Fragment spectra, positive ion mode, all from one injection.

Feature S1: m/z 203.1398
84.0807/10 [C5H10N+]  86.0967/100 [C5H12N+]  87.0963/7  98.9781/4  111.0605/3  119.0534/4  132.1018/31 [C6H14NO2+ (loss of C3H5NO)]  142.9484/8  150.9831/6  156.9728/4
Identity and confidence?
Tentatively Ala-Leu, CC(C)CC(NC(=O)C(C)N)C(=O)O or a related isomer (C9H18N2O3, [M+H]+). Likely class: Carboxylic acids and derivatives. Observed at 1.3 min.
Candidates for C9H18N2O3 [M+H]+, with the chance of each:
- Ala-Leu, CC(C)CC(NC(=O)C(C)N)C(=O)O: 50%
- Ala-Ile, CCC(C)C(NC(=O)C(C)N)C(=O)O: 10%
- not listed: 40%

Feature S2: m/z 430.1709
86.0972/26 [C5H12N+]  110.0716/26  156.0771/24  190.0942/23  216.0997/25  231.0986/23  234.1113/87 [C13H16NO3+]  244.0972/28  262.1088/32 [C14H16NO4+]  280.1193/100 [C14H18NO5+]
What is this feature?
Likely formula C19H27NO10 ([M+H]+, ion C19H28NO10+). This scan alone may not settle the call. Observed at 1.3 min.

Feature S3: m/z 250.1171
82.0550/13  84.9590/20  110.0741/22  112.0863/9  129.1029/14 [C6H13N2O+]  130.0648/13  132.0809/100 [C9H10N+]  133.0300/9 [C8H5O2+]  137.0782/13  178.1349/14
Best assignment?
Best ion formula, uncertain: C10H17N3NaO3+. This ion alone may not settle the call. Observed at 1.3 min.

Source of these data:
Instrument: maXis
Run type: medium control
Extract: methanol
Method: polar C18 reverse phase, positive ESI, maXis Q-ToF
Time: 72 h anaerobic incubation
Study: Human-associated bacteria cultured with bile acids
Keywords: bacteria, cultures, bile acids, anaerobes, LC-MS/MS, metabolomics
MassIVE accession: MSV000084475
